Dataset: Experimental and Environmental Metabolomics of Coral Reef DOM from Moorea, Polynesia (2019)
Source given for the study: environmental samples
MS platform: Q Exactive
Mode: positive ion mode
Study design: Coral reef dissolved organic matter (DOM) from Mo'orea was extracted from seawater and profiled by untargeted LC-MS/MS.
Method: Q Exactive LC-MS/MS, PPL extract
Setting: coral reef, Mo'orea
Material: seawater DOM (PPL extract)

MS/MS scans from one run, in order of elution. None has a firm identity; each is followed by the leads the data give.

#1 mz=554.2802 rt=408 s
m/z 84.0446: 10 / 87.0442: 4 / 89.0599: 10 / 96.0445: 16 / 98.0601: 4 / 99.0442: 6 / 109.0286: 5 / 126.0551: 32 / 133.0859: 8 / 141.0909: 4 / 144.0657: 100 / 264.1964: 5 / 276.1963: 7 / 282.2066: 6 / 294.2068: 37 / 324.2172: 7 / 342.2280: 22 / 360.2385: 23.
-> Ion C24H44NO13+, likely [M+H]+ of C24H43NO13; structure open.
Peak assignments: 84.0446: C4H6NO+; 87.0442: C4H7O2+; 89.0599: C4H9O2+; 96.0445: C5H6NO+; 98.0601: C5H8NO+; 99.0442: C5H7O2+; 109.0286: C6H5O2+; 126.0551: C6H8NO2+; 133.0859: C6H13O3+; 144.0657: C6H10NO3+; 264.1964: C16H26NO2+; 276.1963: C17H26NO2+; 282.2066: C16H28NO3+; 294.2068: C17H28NO3+; 324.2172: C18H30NO4+; 342.2280: C18H32NO5+; 360.2385: C18H34NO6+

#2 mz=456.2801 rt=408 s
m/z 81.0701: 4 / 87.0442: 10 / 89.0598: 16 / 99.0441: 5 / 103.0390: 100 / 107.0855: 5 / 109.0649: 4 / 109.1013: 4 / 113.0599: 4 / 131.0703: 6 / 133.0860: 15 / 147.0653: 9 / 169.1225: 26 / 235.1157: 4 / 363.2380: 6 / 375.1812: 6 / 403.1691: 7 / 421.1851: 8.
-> Ion C20H42NO10+, likely [M+NH4]+ of C20H38O10; structure open.
Peak assignments: 87.0442: C4H7O2+; 89.0598: C4H9O2+; 99.0441: C5H7O2+; 103.0390: C4H7O3+; 107.0855: C8H11+; 109.0649: C7H9O+; 109.1013: C8H13+; 131.0703: C6H11O3+; 133.0860: C6H13O3+; 147.0653: C6H11O4+; 169.1225: C10H17O2+; 363.2380: C18H35O7+

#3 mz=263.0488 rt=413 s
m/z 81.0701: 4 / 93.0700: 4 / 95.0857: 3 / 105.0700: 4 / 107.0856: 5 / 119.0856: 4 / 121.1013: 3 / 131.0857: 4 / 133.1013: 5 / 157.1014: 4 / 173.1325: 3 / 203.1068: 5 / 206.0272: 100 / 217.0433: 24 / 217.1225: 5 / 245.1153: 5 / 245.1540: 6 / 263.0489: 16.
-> Best ion formula, uncertain: C12H11N2O3S+.
Peak assignments: 206.0272: C10H8NO2S+; 217.0433: C11H9N2OS+; 263.0489: C12H11N2O3S+ (precursor)

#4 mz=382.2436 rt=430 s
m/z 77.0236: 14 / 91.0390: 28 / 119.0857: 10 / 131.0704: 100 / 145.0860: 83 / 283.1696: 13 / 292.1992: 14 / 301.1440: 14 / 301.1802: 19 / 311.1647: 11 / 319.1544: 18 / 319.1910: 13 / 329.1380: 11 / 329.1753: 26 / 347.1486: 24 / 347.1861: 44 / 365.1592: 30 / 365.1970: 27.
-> Ion C17H36NO8+, likely [M+NH4]+ of C17H32O8; structure open. Much of the strong signal is not assigned to this ion.

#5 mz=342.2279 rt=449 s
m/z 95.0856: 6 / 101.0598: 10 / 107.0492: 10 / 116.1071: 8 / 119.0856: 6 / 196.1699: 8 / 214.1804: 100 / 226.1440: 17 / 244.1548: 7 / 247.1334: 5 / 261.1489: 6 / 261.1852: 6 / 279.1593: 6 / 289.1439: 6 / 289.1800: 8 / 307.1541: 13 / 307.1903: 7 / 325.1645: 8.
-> Best ion formula, uncertain: C18H32NO5+.
Peak assignments: 95.0856: C7H11+; 101.0598: C5H9O2+; 107.0492: C7H7O+; 116.1071: C6H14NO+; 119.0856: C9H11+; 196.1699: C12H22NO+; 214.1804: C12H24NO2+; 226.1440: C12H20NO3+; 244.1548: C12H22NO4+; 247.1334: C15H19O3+; 261.1489: C16H21O3+; 261.1852: C17H25O2+; 279.1593: C16H23O4+; 289.1800: C18H25O3+; 307.1903: C18H27O4+

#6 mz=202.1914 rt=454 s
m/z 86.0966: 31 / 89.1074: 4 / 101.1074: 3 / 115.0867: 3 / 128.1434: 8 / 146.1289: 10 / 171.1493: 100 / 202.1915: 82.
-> Ion C10H24N3O+, likely [M+H]+ of C10H23N3O; structure open.
Peak assignments: 86.0966: C5H12N+; 89.1074: C4H13N2+; 128.1434: C8H18N+; 146.1289: C6H16N3O+; 171.1493: C9H19N2O+; 202.1915: C10H24N3O+ (precursor)

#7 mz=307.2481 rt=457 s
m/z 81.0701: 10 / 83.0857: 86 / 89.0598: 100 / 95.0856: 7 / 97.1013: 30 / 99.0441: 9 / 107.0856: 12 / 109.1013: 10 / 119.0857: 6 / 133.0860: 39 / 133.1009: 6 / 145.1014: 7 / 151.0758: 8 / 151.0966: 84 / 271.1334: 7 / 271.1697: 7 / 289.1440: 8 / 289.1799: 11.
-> Ion C16H35O5+, likely [M+H]+ of C16H34O5; structure open.
Peak assignments: 81.0701: C6H9+; 83.0857: C6H11+; 89.0598: C4H9O2+; 95.0856: C7H11+; 97.1013: C7H13+; 99.0441: C5H7O2+; 107.0856: C8H11+; 109.1013: C8H13+; 119.0857: C9H11+; 133.0860: C6H13O3+; 133.1009: C10H13+; 145.1014: C11H13+; 151.0966: C6H15O4+
Possible structures for C16H34O5 [M+H]+ (probability): 10-[2-[2-(2-hydroxyethoxy)ethoxy]ethoxy]decan-1-ol, OCCCCCCCCCCOCCOCCOCCO (in silico) 10%; something else 90%

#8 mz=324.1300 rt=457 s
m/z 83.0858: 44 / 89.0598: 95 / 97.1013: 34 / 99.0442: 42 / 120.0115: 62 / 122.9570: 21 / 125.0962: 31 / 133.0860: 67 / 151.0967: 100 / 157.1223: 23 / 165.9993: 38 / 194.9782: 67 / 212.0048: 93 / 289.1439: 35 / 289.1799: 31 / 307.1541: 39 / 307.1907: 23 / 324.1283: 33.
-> Small ions: 157.1223 C9H17O2+, 151.0967 C6H15O4+, 133.0860 C6H13O3+, 125.0962 C8H13O+, 99.0442 C5H7O2+, 97.1013 C7H13+, 89.0598 C4H9O2+, 83.0858 C6H11+. Tentative formulas, best first: C13H26NO4S2+ 0.18. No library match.

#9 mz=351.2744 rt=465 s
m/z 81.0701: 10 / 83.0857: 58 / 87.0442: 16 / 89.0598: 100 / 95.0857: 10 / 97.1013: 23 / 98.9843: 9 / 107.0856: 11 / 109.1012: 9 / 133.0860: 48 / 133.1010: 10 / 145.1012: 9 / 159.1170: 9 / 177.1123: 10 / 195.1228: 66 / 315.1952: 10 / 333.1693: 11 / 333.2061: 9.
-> Tentative formulas, best first: C18H39O6+ 0.69. The first would be C18H38O6 as [M+H]+. If C18H39O6+: main product ions: 195.1228 C8H19O5+, 177.1123 C8H17O4+, 159.1170 C12H15+, 145.1012 C11H13+, 133.1010 C10H13+, 133.0860 C6H13O3+, 109.1012 C8H13+, 107.0856 C8H11+, 97.1013 C7H13+, 95.0857 C7H11+, 89.0598 C4H9O2+, 87.0442 C4H7O2+, 83.0857 C6H11+, 81.0701 C6H9+. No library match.

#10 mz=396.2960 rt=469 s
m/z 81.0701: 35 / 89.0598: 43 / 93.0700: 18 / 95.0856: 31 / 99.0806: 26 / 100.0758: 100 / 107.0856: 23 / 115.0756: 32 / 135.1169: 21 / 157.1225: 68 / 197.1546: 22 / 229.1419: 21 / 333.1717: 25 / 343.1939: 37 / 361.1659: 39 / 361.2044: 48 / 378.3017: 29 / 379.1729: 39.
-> Small ions: 157.1225 C9H17O2+, 135.1169 C10H15+, 115.0756 C6H11O2+, 107.0856 C8H11+, 100.0758 C5H10NO+, 99.0806 C6H11O+, 95.0856 C7H11+, 93.0700 C7H9+, 89.0598 C4H9O2+, 81.0701 C6H9+. No confident formula. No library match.

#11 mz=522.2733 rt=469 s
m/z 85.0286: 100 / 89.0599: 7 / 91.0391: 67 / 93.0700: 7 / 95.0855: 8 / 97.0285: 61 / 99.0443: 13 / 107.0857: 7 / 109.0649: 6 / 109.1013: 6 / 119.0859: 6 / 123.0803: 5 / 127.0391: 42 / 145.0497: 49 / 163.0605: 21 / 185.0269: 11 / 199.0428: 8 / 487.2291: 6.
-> Ion C24H44NO9S+, likely [M+NH4]+ of C24H40O9S; structure open.
Peak assignments: 85.0286: C4H5O2+; 89.0599: C4H9O2+; 91.0391: C3H7O3+; 93.0700: C7H9+; 95.0855: C7H11+; 97.0285: C5H5O2+; 99.0443: C5H7O2+; 107.0857: C8H11+; 109.0649: C7H9O+; 109.1013: C8H13+; 119.0859: C9H11+; 123.0803: C8H11O+; 127.0391: C6H7O3+; 145.0497: C6H9O4+; 163.0605: C6H11O5+; 185.0269: C8H9O3S+; 199.0428: C9H11O3S+

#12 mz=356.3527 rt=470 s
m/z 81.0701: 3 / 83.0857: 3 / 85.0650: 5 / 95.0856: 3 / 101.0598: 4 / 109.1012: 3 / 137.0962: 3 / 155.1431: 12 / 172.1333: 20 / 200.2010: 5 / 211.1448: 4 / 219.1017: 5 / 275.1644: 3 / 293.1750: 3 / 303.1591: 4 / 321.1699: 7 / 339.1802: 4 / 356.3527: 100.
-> Best ion formula, uncertain: C22H46NO2+.
Peak assignments: 81.0701: C6H9+; 83.0857: C6H11+; 85.0650: C5H9O+; 95.0856: C7H11+; 101.0598: C5H9O2+; 109.1012: C8H13+; 137.0962: C9H13O+; 155.1431: C10H19O+; 172.1333: C9H18NO2+; 200.2010: C12H26NO+; 356.3527: C22H46NO2+ (precursor)

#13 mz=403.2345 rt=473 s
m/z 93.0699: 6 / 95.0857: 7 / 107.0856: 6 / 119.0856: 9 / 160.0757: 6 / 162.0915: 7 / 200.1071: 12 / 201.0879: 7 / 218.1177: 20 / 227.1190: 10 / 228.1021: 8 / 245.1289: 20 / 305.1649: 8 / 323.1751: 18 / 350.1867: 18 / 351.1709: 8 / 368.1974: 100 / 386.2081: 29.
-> Ion C21H31N4O4+, likely [M+H]+ of C21H30N4O4; structure open.
Peak assignments: 93.0699: C7H9+; 95.0857: C7H11+; 107.0856: C8H11+; 119.0856: C9H11+; 160.0757: C10H10NO+; 162.0915: C10H12NO+; 200.1071: C13H14NO+; 201.0879: C8H13N2O4+; 218.1177: C13H16NO2+; 227.1190: C14H15N2O+; 228.1021: C14H14NO2+; 245.1289: C14H17N2O2+; 305.1649: C20H21N2O+; 323.1751: C20H23N2O2+; 350.1867: C21H24N3O2+; 368.1974: C21H26N3O3+; 386.2081: C21H28N3O4+

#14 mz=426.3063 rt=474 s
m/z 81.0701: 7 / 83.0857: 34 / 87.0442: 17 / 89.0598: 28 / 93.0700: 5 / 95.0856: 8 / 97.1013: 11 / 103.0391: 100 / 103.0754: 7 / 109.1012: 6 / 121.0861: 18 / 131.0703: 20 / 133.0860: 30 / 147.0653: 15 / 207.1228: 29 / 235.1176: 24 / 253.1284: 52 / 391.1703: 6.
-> Best ion formula, uncertain: C20H44NO8+.
Peak assignments: 81.0701: C6H9+; 83.0857: C6H11+; 87.0442: C4H7O2+; 89.0598: C4H9O2+; 93.0700: C7H9+; 95.0856: C7H11+; 97.1013: C7H13+; 103.0391: C4H7O3+; 103.0754: C5H11O2+; 109.1012: C8H13+; 121.0861: C5H13O3+; 131.0703: C6H11O3+; 133.0860: C6H13O3+; 147.0653: C6H11O4+; 207.1228: C9H19O5+; 253.1284: C10H21O7+

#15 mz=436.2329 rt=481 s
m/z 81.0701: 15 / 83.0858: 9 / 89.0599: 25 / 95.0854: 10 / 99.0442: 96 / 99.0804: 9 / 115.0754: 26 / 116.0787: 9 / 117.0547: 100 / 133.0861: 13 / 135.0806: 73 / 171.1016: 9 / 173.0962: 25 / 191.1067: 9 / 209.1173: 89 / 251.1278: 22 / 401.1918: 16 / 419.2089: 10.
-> Ion C23H34NO7+, likely [M+NH4]+ of C23H30O7; structure open. This scan alone may not settle the call.
Peak assignments: 81.0701: C6H9+; 83.0858: C6H11+; 89.0599: C4H9O2+; 95.0854: C7H11+; 99.0442: C5H7O2+; 99.0804: C6H11O+; 115.0754: C6H11O2+; 117.0547: C5H9O3+; 133.0861: C6H13O3+; 135.0806: C9H11O+; 171.1016: C9H15O3+; 173.0962: C12H13O+; 191.1067: C12H15O2+; 209.1173: C12H17O3+; 251.1278: C14H19O4+

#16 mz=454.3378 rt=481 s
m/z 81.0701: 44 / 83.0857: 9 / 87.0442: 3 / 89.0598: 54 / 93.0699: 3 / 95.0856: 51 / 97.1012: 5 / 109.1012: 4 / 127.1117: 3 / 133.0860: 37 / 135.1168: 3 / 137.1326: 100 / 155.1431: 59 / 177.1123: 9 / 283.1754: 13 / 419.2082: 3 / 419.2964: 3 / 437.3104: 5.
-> Tentative formulas, best first: C22H48NO8+ 0.75. The first would be C22H44O8 as [M+NH4]+. If C22H48NO8+: assigned ions: 437.3104 C22H45O8+, 283.1754 C12H27O7+, 177.1123 C8H17O4+, 155.1431 C10H19O+, 137.1326 C10H17+, 133.0860 C6H13O3+, 97.1012 C7H13+, 95.0856 C7H11+, 89.0598 C4H9O2+, 83.0857 C6H11+, 81.0701 C6H9+. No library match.

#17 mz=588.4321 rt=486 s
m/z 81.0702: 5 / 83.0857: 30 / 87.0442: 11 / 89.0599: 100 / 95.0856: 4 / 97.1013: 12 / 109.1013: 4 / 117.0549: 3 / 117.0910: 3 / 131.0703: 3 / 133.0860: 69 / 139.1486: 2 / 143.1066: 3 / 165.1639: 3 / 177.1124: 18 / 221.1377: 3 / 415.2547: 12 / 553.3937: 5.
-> Ion C28H62NO11+, likely [M+NH4]+ of C28H58O11; structure open. This scan alone may not settle the call.
Peak assignments: 81.0702: C6H9+; 83.0857: C6H11+; 87.0442: C4H7O2+; 89.0599: C4H9O2+; 95.0856: C7H11+; 97.1013: C7H13+; 133.0860: C6H13O3+; 177.1124: C8H17O4+; 415.2547: C18H39O10+; 553.3937: C28H57O10+

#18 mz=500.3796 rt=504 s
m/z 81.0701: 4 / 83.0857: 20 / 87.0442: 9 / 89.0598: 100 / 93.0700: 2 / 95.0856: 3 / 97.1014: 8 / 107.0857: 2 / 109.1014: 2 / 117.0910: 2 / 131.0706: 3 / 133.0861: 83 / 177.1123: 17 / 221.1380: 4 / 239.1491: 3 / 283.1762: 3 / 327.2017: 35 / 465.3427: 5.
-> Ion C24H54NO9+, likely [M+NH4]+ of C24H50O9; structure open. Class: Organooxygen compounds.
Peak assignments: 83.0857: C6H11+; 87.0442: C4H7O2+; 89.0598: C4H9O2+; 97.1014: C7H13+; 133.0861: C6H13O3+; 177.1123: C8H17O4+; 221.1380: C10H21O5+; 327.2017: C14H31O8+; 465.3427: C24H49O8+
Possible structures for C24H50O9 [M+NH4]+ (probability): CCCCCCCCC(O)COCCOCCOCCOCCOCCOCCOCCO 23%; OCCCCCCCCCCOCCOCCOCCOCCOCCOCCOCCO (in silico) 6%; something else 71%

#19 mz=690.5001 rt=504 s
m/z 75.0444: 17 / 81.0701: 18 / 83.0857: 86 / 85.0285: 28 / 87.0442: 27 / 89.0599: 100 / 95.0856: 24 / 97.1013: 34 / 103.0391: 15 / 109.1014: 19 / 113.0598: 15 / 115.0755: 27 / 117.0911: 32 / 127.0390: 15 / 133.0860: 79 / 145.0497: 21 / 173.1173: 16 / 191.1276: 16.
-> Ion C33H72NO13+, likely [M+NH4]+ of C33H68O13; structure open.
Peak assignments: 75.0444: C3H7O2+; 81.0701: C6H9+; 83.0857: C6H11+; 85.0285: C4H5O2+; 87.0442: C4H7O2+; 89.0599: C4H9O2+; 95.0856: C7H11+; 97.1013: C7H13+; 103.0391: C4H7O3+; 109.1014: C8H13+; 113.0598: C6H9O2+; 115.0755: C6H11O2+; 117.0911: C6H13O2+; 127.0390: C6H7O3+; 133.0860: C6H13O3+; 145.0497: C6H9O4+; 173.1173: C9H17O3+; 191.1276: C9H19O4+
Possible structures for C33H68O13 [M+NH4]+ (probability): OCCCCCCCCCCCOCCOCCOCCOCCOCCOCCOCCOCCOCCOCCOCCO (in silico) 11%; something else 89%

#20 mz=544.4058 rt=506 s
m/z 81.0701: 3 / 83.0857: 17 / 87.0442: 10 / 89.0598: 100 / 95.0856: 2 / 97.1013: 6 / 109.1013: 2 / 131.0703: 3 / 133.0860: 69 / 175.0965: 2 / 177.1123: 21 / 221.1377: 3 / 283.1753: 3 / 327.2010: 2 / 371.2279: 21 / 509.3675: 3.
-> Tentatively CCCCCCCCOCCOCCOCCOCCOCCOCCOCCOCCOCCO (C26H54O10, [M+NH4]+). Class: Organooxygen compounds.
Peak assignments: 83.0857: C6H11+; 87.0442: C4H7O2+; 89.0598: C4H9O2+; 97.1013: C7H13+; 133.0860: C6H13O3+; 177.1123: C8H17O4+; 371.2279: C16H35O9+
Possible structures for C26H54O10 [M+NH4]+ (probability): CCCCCCCCOCCOCCOCCOCCOCCOCCOCCOCCOCCO 62%; CCCCC(CC)COCCOCCOCCOCCOCCOCCOCCOCCOCCO 4%; something else 34%

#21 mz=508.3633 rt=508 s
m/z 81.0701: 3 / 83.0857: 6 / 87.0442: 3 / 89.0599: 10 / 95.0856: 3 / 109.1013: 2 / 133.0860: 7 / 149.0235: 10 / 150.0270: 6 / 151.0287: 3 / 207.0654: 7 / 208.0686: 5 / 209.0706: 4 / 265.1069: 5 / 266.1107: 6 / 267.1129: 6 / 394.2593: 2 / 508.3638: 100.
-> Small ions: 133.0860 C6H13O3+, 109.1013 C8H13+, 95.0856 C7H11+, 89.0599 C4H9O2+, 87.0442 C4H7O2+, 83.0857 C6H11+, 81.0701 C6H9+. No confident formula. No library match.

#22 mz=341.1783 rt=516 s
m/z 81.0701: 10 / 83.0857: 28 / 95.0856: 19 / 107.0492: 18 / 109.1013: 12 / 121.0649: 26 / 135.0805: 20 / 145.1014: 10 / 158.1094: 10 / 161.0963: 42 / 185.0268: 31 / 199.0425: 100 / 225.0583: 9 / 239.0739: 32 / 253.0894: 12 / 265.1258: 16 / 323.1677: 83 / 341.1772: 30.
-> Best ion formula, uncertain: C18H29O4S+.
Peak assignments: 81.0701: C6H9+; 83.0857: C6H11+; 95.0856: C7H11+; 107.0492: C7H7O+; 109.1013: C8H13+; 121.0649: C8H9O+; 135.0805: C9H11O+; 145.1014: C11H13+; 161.0963: C11H13O+; 185.0268: C8H9O3S+; 199.0425: C9H11O3S+; 225.0583: C11H13O3S+; 239.0739: C12H15O3S+; 253.0894: C13H17O3S+; 265.1258: C15H21O2S+; 323.1677: C18H27O3S+; 341.1772: C18H29O4S+ (precursor)

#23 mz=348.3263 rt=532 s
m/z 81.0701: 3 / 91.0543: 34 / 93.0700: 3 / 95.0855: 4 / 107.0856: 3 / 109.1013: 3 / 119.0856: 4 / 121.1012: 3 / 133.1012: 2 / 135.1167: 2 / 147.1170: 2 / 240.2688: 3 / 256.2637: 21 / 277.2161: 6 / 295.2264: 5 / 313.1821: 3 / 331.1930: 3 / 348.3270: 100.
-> Ion C23H42NO+, likely [M]+ of C23H42NO; structure open. Class: Benzene and substituted derivatives.
Peak assignments: 81.0701: C6H9+; 91.0543: C7H7+; 93.0700: C7H9+; 95.0855: C7H11+; 107.0856: C8H11+; 109.1013: C8H13+; 119.0856: C9H11+; 121.1012: C9H13+; 133.1012: C10H13+; 135.1167: C10H15+; 147.1170: C11H15+; 240.2688: C16H34N+; 256.2637: C16H34NO+; 348.3270: C23H42NO+ (precursor)
Possible structures for C23H42NO [M]+ (probability): CCCCCCCCCCCCC(O)C[N+](C)(C)Cc1ccccc1 (in silico) 11%; something else 89%

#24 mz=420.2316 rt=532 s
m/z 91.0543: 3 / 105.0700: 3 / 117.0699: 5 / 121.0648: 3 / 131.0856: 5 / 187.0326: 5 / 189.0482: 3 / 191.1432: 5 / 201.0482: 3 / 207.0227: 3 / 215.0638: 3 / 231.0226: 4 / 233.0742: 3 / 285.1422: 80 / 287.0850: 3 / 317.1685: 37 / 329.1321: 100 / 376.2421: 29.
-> Losses from the precursor: CO2 to 376.2421. Tentative formulas, best first: C22H34N3O3S+ 0.23. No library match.

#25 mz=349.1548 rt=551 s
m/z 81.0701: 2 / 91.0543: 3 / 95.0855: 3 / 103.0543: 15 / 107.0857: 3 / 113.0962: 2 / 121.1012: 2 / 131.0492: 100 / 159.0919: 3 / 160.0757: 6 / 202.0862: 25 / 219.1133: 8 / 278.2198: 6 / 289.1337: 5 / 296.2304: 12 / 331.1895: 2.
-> Tentatively COC(=O)C(Cc1c[nH]c2ccccc12)NC(=O)C=Cc1ccccc1 or a related isomer (C21H20N2O3, [M+H]+).
Peak assignments: 103.0543: C8H7+; 131.0492: C9H7O+; 160.0757: C10H10NO+; 202.0862: C12H12NO2+; 219.1133: C12H15N2O2+; 289.1337: C19H17N2O+
Possible structures for C21H20N2O3 [M+H]+ (probability): COC(=O)C(Cc1c[nH]c2ccccc12)NC(=O)C=Cc1ccccc1 36%; something else 64%
